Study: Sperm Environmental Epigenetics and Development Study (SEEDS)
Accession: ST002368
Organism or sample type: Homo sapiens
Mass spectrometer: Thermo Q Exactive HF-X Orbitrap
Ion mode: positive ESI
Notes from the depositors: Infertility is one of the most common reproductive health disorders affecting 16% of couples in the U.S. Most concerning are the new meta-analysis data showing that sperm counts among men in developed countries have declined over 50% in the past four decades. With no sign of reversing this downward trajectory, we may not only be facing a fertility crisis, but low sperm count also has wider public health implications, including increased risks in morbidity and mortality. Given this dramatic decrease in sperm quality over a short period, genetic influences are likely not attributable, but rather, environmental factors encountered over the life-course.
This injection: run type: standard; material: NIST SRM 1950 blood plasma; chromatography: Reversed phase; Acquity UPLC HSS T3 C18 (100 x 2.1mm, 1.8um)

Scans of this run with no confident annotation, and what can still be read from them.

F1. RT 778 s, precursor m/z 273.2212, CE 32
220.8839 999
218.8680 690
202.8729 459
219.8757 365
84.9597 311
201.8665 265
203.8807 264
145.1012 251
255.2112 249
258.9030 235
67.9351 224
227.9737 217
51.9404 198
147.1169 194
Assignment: Likely inorganic or metal-containing ion. The spectrum may be mixed.

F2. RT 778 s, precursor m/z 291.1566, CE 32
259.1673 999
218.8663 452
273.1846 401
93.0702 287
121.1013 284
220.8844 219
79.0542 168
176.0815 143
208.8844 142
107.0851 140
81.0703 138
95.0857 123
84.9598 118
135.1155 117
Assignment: Likely inorganic or metal-containing ion. A better scan would help confirm this. The spectrum may be mixed.

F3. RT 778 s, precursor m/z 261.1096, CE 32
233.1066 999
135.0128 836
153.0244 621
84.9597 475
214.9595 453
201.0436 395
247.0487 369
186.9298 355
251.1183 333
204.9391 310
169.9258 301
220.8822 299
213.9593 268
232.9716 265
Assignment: Composition C13H18NaO4+; not identified further. Another ion of the same compound would help confirm this. The spectrum may be mixed.
